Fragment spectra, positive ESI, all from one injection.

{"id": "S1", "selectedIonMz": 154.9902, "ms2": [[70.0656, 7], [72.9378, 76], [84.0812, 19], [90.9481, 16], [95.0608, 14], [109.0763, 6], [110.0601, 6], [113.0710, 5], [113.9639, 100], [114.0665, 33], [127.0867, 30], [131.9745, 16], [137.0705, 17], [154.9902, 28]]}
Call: Likely iron adduct ion: FeC4H7N2O+. Eluted at 8.9 min.

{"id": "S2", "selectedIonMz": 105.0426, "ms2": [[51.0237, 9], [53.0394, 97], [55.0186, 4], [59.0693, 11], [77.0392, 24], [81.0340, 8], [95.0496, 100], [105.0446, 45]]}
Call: Small ions: 53.0394 C4H5+, 51.0237 C4H3+. Eluted at 8.8 min.

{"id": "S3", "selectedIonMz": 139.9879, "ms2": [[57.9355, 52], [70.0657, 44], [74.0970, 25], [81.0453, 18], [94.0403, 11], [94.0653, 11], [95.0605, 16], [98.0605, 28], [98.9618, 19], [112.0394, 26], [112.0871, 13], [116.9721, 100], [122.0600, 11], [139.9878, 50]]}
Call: Not annotated. Eluted at 8.9 min.

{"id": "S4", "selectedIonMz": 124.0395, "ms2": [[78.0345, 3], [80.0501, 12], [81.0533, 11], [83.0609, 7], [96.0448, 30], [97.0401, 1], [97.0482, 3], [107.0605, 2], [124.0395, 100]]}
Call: Likely nicotinic acid, O=C(O)c1cccnc1 (C6H5NO2, [M+H]+). Eluted at 8.7 min.
Annotated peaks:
  124.0395 = precursor
  96.0448 = C5H6NO+ (loss of CO)
  80.0501 = C5H6N+ (loss of CO2)
  78.0345 = C5H4N+ (loss of CH2O2)
Structure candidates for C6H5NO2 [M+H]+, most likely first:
  nicotinic acid, O=C(O)c1cccnc1 (87%)
  not listed (13%)

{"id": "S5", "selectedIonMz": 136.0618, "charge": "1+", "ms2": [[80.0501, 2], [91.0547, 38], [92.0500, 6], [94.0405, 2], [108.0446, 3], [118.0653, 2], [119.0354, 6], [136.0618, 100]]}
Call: The ion is C5H6N5+. Eluted at 8.8 min.

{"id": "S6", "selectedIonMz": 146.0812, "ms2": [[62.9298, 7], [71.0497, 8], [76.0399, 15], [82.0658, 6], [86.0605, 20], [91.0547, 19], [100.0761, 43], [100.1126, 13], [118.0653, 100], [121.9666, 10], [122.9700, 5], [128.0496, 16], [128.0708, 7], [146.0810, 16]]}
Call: C6H12NO3+; most likely C6H11NO3 as [M+H]+. No structure assigned. Eluted at 8.8 min.

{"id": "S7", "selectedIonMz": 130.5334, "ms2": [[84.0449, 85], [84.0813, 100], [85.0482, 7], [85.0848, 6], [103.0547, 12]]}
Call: Unassigned. Eluted at 9.0 min.

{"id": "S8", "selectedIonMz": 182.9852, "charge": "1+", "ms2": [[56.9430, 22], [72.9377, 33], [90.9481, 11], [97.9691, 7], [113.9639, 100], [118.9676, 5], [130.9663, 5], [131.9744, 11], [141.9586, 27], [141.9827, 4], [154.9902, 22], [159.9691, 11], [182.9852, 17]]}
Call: Reads as inorganic or metal-containing ion. Eluted at 8.9 min.

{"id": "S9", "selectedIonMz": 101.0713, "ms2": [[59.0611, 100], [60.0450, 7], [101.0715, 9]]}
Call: C4H9N2O+; most likely C4H8N2O as [M+H]+. No structure assigned. Eluted at 9.0 min.
Annotated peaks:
  101.0715 = precursor
  60.0450 = C2H6NO+ (loss of C2H3N)
  59.0611 = C2H7N2+ (loss of C2H2O)
Structure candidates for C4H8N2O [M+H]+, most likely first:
  N-(1-aminoethenyl)acetamide, C=C(N)NC(C)=O (12%)
  N-(methyliminomethyl)acetamide, CN=CNC(C)=O (7%)
  not listed (81%)

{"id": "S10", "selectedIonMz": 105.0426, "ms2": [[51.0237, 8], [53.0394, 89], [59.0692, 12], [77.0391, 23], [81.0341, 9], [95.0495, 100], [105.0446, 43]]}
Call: Small ions: 53.0394 C4H5+, 51.0237 C4H3+. Eluted at 9.0 min.

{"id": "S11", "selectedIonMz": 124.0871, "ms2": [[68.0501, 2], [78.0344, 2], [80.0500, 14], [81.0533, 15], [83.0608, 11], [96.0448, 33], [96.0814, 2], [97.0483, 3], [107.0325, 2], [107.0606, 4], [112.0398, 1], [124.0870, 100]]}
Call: Best ion formula, uncertain: C6H10N3+. The call may need more than this one scan. Eluted at 8.8 min.

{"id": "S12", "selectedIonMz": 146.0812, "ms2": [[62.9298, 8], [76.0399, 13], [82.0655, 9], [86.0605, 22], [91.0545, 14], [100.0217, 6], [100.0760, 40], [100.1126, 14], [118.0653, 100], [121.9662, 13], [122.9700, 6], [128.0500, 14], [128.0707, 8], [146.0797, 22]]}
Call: C6H12NO3+; most likely C6H11NO3 as [M+H]+. No structure assigned. Eluted at 9.0 min.

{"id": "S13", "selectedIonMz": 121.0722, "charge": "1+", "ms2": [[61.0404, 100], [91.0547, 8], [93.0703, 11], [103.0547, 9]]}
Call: Best ion formula, uncertain: C2H9N4O2+. Eluted at 8.9 min.

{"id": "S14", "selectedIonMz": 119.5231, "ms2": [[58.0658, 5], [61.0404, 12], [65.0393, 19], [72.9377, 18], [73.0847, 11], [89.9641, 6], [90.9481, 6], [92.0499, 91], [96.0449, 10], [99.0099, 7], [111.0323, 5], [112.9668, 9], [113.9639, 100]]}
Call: No annotation. Eluted at 8.8 min.

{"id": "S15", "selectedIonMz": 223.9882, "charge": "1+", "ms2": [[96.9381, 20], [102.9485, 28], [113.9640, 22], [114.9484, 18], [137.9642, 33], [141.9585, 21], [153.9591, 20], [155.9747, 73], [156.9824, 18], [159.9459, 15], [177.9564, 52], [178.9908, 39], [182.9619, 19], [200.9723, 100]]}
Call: Reads as inorganic or metal-containing ion. Eluted at 8.7 min.

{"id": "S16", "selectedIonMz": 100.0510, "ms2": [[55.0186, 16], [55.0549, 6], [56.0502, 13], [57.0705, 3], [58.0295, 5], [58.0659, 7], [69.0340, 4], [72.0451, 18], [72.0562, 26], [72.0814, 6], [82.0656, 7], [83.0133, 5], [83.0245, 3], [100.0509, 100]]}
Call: Best ion formula, uncertain: C3H6N3O+. Eluted at 8.8 min.

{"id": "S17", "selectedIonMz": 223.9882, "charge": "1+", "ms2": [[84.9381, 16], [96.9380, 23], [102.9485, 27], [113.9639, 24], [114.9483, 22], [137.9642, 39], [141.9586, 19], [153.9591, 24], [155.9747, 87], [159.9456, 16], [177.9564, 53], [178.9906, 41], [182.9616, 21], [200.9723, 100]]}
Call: Reads as inorganic or metal-containing ion. Eluted at 9.0 min.

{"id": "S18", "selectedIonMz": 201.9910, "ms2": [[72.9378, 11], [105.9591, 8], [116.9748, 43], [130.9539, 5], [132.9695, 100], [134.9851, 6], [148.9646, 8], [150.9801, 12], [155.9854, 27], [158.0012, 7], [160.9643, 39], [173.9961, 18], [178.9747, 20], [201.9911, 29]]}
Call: Reads as inorganic or metal-containing ion. Eluted at 8.9 min.

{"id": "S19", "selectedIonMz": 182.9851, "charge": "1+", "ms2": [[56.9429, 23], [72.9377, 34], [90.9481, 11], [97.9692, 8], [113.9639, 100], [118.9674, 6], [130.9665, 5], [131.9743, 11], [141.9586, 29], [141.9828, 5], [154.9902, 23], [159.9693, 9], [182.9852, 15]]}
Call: Reads as inorganic or metal-containing ion. Eluted at 8.7 min.

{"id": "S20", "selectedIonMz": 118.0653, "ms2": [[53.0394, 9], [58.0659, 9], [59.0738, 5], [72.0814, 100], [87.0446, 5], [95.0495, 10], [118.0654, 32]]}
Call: Best ion formula, uncertain: C8H8N+. Some main peaks are unassigned, so the spectrum may be mixed. Eluted at 8.9 min.

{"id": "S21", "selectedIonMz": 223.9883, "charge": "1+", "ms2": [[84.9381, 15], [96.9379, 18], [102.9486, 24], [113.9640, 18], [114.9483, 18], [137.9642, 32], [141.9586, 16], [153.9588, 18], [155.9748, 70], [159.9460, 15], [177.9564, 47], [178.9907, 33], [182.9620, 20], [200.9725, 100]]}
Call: Reads as inorganic or metal-containing ion. Eluted at 8.8 min.

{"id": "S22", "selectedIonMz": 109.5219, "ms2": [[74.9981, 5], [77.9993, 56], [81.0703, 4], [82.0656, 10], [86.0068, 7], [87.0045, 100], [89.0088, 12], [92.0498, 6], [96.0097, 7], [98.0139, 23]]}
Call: No confident match or formula. Eluted at 8.8 min.

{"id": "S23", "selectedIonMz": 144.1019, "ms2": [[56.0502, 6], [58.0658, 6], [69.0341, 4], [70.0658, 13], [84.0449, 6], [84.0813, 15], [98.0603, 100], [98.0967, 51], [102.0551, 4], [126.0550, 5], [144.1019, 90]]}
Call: The ion is C7H14NO2+. A better scan would help confirm this. Eluted at 9.0 min.
Annotated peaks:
  144.1019 = precursor
  102.0551 = C4H8NO2+ (loss of C3H6)
  98.0967 = C6H12N+ (loss of CH2O2)
  98.0603 = C5H8NO+ (loss of C2H6O)
  84.0813 = C5H10N+ (loss of C2H4O2)
  84.0449 = C4H6NO+ (loss of C3H8O)
  70.0658 = C4H8N+ (loss of C3H6O2)
  69.0341 = C4H5O+ (loss of C3H9NO)
  58.0658 = C3H8N+ (loss of C4H6O2)
  56.0502 = C3H6N+ (loss of C4H8O2)

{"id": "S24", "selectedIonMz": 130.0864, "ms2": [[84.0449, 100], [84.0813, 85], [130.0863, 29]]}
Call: Tentatively Pipecolic acid, O=C(O)C1CCCCN1 (C6H11NO2, [M+H]+). Class: Carboxylic acids and derivatives. Eluted at 9.0 min.
Annotated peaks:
  130.0863 = precursor
  84.0813 = C5H10N+ (loss of CH2O2)
  84.0449 = C4H6NO+ (loss of C2H6O)
Structure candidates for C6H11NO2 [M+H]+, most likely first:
  Pipecolic acid, O=C(O)C1CCCCN1 (70%)
  not listed (30%)

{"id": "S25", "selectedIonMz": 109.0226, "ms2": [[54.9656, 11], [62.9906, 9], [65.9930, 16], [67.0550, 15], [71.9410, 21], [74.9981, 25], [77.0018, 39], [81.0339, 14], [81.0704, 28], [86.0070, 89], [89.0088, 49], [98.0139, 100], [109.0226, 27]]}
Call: Not annotated. Eluted at 9.0 min.

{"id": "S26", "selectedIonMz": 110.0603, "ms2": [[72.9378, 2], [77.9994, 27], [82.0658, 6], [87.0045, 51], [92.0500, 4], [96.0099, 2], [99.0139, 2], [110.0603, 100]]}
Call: Best ion formula, uncertain: C6H8NO+. Eluted at 8.9 min.

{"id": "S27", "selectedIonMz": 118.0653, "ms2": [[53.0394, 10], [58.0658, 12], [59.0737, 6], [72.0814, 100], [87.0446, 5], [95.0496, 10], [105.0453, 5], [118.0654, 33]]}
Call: The ion is C8H8N+. Eluted at 8.7 min.

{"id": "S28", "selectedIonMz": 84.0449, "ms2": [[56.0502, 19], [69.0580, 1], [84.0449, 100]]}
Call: C4H6NO+; most likely C4H5NO as [M+H]+. No structure assigned. A better scan would help confirm this. Eluted at 9.0 min.
Annotated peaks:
  84.0449 = precursor
  56.0502 = C3H6N+ (loss of CO)

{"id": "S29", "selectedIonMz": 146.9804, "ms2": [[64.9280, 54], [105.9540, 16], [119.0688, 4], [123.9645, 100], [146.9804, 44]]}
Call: Reads as inorganic or metal-containing ion. Eluted at 8.8 min.

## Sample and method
Instrument: Q Exactive Plus
Preparation in this study: Compound spotted (50 uL, 10 uM), swabbed, extracted immediately in 50% ethanol; LC-MS on Q Exactive Plus, positive mode.
Run type: standard
Material: carnitine standard
Method: positive mode, Q Exactive Plus
Project: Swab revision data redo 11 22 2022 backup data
